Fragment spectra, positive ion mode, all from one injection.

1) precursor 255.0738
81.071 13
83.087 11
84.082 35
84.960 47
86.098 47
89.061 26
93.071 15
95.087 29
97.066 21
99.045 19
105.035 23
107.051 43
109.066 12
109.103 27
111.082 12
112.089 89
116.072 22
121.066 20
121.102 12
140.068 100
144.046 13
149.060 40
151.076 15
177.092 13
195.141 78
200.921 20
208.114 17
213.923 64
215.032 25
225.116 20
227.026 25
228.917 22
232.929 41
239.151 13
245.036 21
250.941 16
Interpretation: Tentative composition C12H12N2NaO3+. A better scan would help confirm this. Elutes at 1.5 min.

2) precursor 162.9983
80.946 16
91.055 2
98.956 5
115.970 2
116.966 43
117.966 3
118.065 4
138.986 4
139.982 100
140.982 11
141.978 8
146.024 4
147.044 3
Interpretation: Reads as inorganic or metal-containing ion. Elutes at 1.5 min.

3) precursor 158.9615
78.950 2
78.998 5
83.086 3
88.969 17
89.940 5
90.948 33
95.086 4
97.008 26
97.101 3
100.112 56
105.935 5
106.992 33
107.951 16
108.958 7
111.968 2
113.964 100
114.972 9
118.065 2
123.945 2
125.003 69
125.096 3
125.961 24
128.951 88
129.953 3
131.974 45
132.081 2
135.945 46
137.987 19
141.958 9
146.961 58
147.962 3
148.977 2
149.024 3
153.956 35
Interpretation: Reads as inorganic or metal-containing ion. Elutes at 1.5 min.

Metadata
Organism listed for the study: Homo sapiens
MS platform: Q Exactive
Preparation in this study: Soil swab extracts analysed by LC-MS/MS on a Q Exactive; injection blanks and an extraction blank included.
Health: post rupture
Material: soil beneath corpse left hip
Treatment: corpse decomposition
Setting: pine forest
Time: 10 days since placement
Title: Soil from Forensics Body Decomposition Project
Tags: Corpse, Swab, Decomposition
Repository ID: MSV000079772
